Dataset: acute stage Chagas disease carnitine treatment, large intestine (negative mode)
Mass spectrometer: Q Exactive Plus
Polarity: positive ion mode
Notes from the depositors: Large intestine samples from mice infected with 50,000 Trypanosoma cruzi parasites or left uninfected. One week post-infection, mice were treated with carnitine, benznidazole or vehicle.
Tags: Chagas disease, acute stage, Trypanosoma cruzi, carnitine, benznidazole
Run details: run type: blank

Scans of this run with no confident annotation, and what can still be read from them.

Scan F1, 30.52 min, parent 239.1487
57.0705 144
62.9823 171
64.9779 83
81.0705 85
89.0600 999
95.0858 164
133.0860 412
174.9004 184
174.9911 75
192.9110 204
C10H23O6+; most likely C10H22O6 as [M+H]+. No structure assigned. Estimated probability 0.86.
Chance of each structure for C10H22O6 [M+H]+: pentaethylene glycol, OCCOCCOCCOCCOCCO, p=0.37; none of these, p=0.63
Peak formulas, by exact mass: m/z 57.0705 C4H9+; m/z 81.0705 C6H9+; m/z 89.0600 C4H9O2+; m/z 95.0858 C7H11+; m/z 133.0860 C6H13O3+

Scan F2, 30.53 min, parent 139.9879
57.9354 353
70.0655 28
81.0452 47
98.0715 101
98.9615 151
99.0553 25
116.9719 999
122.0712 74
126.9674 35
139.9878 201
Likely inorganic or metal-containing ion. This scan alone may not settle the call. Estimated probability 0.78.

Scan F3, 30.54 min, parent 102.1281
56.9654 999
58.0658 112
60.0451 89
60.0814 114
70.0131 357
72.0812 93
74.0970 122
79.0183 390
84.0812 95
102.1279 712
Mass differences fit C2H4 to 74.0970, C3H6 to 60.0814. Small ions: 72.0812 C4H10N+.

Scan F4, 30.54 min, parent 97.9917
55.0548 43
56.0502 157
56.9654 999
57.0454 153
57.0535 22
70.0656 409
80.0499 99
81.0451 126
No annotation.

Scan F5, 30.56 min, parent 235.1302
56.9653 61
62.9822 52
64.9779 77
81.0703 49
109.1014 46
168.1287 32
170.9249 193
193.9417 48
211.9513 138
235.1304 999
Tentative composition C12H20NaO3+.

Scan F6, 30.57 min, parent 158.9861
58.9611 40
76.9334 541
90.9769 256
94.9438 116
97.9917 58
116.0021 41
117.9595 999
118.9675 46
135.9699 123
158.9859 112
Likely inorganic or metal-containing ion. Estimated probability 0.80.

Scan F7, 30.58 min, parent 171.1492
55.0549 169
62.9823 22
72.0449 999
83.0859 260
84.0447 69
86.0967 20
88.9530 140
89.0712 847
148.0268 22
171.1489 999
C9H19N2O+; most likely C9H18N2O as [M+H]+. No structure assigned. Estimated probability 0.89.
Chance of each structure for C9H18N2O [M+H]+: 3-Cyclohexyl-1,1-dimethylurea, CN(C)C(=O)NC1CCCCC1, p=0.35; none of these, p=0.65
Peak formulas, by exact mass: m/z 55.0549 C4H7+; m/z 72.0449 C3H6NO+; m/z 83.0859 C6H11+; m/z 84.0447 C4H6NO+; m/z 89.0712 C3H9N2O+; m/z 171.1489 C9H19N2O+ (precursor)

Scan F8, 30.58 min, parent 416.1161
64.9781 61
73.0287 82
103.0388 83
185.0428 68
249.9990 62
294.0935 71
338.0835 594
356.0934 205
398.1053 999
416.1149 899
C15H23NNaO11+; most likely C15H23NO11 as [M+Na]+. No structure assigned. Estimated probability 0.73.
Chance of each structure for C15H23NO11 [M+Na]+: CC(=O)NC1C(O)CC(O)(C(=O)O)OC1C(OC(C)=O)C(O)COC(C)=O, p=0.13; CC(=O)NC1C(O)CC(O)(C(=O)O)OC1C(O)C(COC(C)=O)OC(C)=O, p=0.08; CC(=O)NC(C(O)CC(=O)C(=O)O)C(O)C(OC(C)=O)C(O)COC(C)=O, p=0.04; CC(=O)NC1C(OC(C)=O)CC(O)(C(=O)O)OC1C(O)C(O)COC(C)=O (in silico), p=0.03; none of these, p=0.72
Peak formulas, by exact mass: m/z 73.0287 C3H5O2+; m/z 103.0388 C4H7O3+; m/z 185.0428 C6H10NaO5+; m/z 338.0835 C12H18O11+•; m/z 398.1053 C15H21NNaO10+; m/z 416.1149 C15H23NNaO11+ (precursor)

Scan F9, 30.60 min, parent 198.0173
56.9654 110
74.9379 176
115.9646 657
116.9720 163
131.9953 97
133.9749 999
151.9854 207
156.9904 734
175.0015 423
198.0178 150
Likely inorganic or metal-containing ion. Estimated probability 0.80.

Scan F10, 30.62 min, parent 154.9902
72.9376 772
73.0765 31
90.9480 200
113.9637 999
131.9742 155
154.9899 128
Likely inorganic or metal-containing ion. Estimated probability 0.80.

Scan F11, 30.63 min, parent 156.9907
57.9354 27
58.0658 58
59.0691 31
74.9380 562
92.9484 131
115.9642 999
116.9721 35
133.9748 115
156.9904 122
Likely inorganic or metal-containing ion. Estimated probability 0.80.

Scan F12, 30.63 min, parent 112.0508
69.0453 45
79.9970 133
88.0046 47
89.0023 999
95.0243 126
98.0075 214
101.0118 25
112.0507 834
Tentative composition C4H6N3O+. Much of the strong signal is not assigned to this ion.

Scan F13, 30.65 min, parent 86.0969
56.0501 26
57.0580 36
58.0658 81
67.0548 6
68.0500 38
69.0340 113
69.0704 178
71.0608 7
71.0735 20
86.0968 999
Mass differences fit NH3 to 69.0704, C2H4 to 58.0658.

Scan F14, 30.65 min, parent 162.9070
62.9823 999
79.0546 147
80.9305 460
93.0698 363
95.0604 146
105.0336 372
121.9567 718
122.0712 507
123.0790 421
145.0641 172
Not annotated.

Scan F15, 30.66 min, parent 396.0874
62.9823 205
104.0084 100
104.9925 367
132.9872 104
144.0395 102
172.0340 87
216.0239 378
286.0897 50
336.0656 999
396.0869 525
Mass differences fit C2H4O2 to 336.0656, C6H12O6 to 216.0239.

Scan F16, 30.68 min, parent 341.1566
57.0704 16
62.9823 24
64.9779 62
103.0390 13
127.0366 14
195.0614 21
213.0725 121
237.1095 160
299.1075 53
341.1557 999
Small ions: 103.0390 C4H7O3+, 57.0704 C4H9+.

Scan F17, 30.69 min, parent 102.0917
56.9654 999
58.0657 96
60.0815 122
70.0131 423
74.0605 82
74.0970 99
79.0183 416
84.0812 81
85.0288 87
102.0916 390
Tentative composition C5H12NO+. Much of the strong signal is not assigned to this ion.

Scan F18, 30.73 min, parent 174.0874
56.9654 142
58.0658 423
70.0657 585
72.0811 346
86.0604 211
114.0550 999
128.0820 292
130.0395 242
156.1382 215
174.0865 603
Tentative composition C6H12N3O3+. The call may need more than this one scan. Estimated probability 0.75.
Chance of each structure for C6H11N3O3 [M+H]+: 2-oxoarginine, N=C(N)NCCCC(=O)C(=O)O, p=0.16; 5-(hydrazinylmethylideneamino)-2-oxopentanoic acid, NN=CNCCCC(=O)C(=O)O, p=0.04; none of these, p=0.80
Peak formulas, by exact mass: m/z 58.0658 C3H8N+; m/z 70.0657 C4H8N+; m/z 72.0811 C4H10N+; m/z 86.0604 C4H8NO+; m/z 114.0550 C5H8NO2+; m/z 128.0820 C5H10N3O+; m/z 174.0865 C6H12N3O3+ (precursor)

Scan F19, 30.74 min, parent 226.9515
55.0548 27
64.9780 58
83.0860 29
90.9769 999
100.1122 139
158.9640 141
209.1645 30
Likely salt cluster ion: C3H3O6Na4+. Estimated probability 0.97.

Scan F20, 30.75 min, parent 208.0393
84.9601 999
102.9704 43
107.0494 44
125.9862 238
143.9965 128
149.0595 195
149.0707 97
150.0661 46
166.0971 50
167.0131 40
Likely inorganic or metal-containing ion. Estimated probability 0.80.

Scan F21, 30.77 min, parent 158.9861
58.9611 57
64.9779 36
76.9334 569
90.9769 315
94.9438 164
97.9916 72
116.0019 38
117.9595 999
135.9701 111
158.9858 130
Likely inorganic or metal-containing ion. This scan alone may not settle the call. Estimated probability 0.77.

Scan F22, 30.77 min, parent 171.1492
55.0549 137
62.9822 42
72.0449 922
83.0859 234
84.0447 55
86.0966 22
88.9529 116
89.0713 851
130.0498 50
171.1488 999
C9H19N2O+; most likely C9H18N2O as [M+H]+. No structure assigned. Estimated probability 0.90.
Chance of each structure for C9H18N2O [M+H]+: 3-Cyclohexyl-1,1-dimethylurea, CN(C)C(=O)NC1CCCCC1, p=0.35; none of these, p=0.65
Peak formulas, by exact mass: m/z 55.0549 C4H7+; m/z 72.0449 C3H6NO+; m/z 83.0859 C6H11+; m/z 84.0447 C4H6NO+; m/z 89.0713 C3H9N2O+; m/z 171.1488 C9H19N2O+ (precursor)

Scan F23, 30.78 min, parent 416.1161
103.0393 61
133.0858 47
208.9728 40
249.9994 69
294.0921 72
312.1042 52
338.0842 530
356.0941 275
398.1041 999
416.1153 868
C15H23NNaO11+; most likely C15H23NO11 as [M+Na]+. No structure assigned.

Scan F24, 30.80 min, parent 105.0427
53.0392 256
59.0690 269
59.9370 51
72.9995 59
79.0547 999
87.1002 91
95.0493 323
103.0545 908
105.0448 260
Unassigned.

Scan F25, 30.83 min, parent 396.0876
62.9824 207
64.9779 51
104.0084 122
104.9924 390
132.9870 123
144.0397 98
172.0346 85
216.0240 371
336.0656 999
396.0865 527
Formula candidates: C14H23NO8PS+ 0.08. Mass differences fit C2H4O2 to 336.0656, C6H12O6 to 216.0240.

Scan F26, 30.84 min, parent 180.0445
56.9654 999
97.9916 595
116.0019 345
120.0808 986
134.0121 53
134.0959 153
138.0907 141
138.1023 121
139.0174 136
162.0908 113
Likely calcium adduct ion: CaC6H10N3O+. Estimated probability 0.77.

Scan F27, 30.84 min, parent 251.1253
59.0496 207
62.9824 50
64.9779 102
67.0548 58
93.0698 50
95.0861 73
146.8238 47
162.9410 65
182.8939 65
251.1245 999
Tentative composition C12H20NaO4+. The call may need more than this one scan. Estimated probability 0.53.
Peak formulas, by exact mass: m/z 59.0496 C3H7O+; m/z 67.0548 C5H7+; m/z 93.0698 C7H9+; m/z 95.0861 C7H11+; m/z 251.1245 C12H20NaO4+ (precursor)

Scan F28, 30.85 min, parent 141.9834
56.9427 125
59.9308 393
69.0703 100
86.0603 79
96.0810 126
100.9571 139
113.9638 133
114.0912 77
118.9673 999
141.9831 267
Unknown.

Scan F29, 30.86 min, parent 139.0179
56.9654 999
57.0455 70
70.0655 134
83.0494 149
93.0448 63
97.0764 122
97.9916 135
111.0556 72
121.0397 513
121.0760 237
No annotation.

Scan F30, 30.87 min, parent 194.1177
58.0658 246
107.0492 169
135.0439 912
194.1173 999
[M]+ of C11H16NO2; best candidate, uncertain: (4-carboxyphenyl)methyl-trimethylazanium, C[N+](C)(C)Cc1ccc(C(=O)O)cc1. Estimated probability 0.58.
Chance of each structure for C11H16NO2 [M]+: (4-carboxyphenyl)methyl-trimethylazanium, C[N+](C)(C)Cc1ccc(C(=O)O)cc1, p=0.58; (3-carboxyphenyl)methyl-trimethylazanium, C[N+](C)(C)Cc1cccc(C(=O)O)c1, p=0.06; none of these, p=0.36
Peak formulas, by exact mass: m/z 58.0658 C3H8N+; m/z 107.0492 C7H7O+; m/z 135.0439 C8H7O2+; m/z 194.1173 C11H16NO2+ (precursor)
